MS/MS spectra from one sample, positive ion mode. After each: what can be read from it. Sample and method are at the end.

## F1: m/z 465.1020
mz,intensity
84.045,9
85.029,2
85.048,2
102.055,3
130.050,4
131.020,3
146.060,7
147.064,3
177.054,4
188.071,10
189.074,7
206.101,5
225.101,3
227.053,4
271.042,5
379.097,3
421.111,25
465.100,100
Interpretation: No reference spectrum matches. No confident formula. Low-mass fragments fit 130.050 C5H8NO3+, 102.055 C4H8NO2+, 84.045 C4H6NO+. Collision energy 27.5.

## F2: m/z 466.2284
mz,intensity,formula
60.045,100,C2H6NO+
72.045,36,C3H6NO+
81.070,32,C6H9+
96.045,69,C5H6NO+
97.029,43,C5H5O2+
109.102,31,C8H13+
112.039,30,C5H6NO2+
114.055,86,C5H8NO2+
132.066,38,C5H10NO3+
137.096,70,C9H13O+
142.049,67,C6H8NO3+
160.061,32,C6H10NO4+
165.091,48,C10H13O2+
178.071,32,C6H12NO5+
196.082,30,C6H14NO6+
202.071,76,C8H12NO5+
220.082,97,C8H14NO6+
238.092,31,C8H16NO7+
Interpretation: Tentative composition C20H36NO11+. Collision energy 27.5.

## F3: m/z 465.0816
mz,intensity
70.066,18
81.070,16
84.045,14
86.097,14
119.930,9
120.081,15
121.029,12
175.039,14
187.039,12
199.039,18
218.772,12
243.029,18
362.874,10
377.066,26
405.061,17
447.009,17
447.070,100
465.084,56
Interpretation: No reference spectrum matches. No confident formula. Neutral losses: C2H4O2 to 405.061. Low-mass fragments fit 120.081 C8H10N+, 86.097 C5H12N+, 84.045 C4H6NO+, 81.070 C6H9+. Collision energy 27.5.

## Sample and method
Source given for the study: Physcomitrium patens
Instrument: Q Exactive
Dataset: Reference metabolome of Physcomitrium patens, several tissues, redundant spectra removed
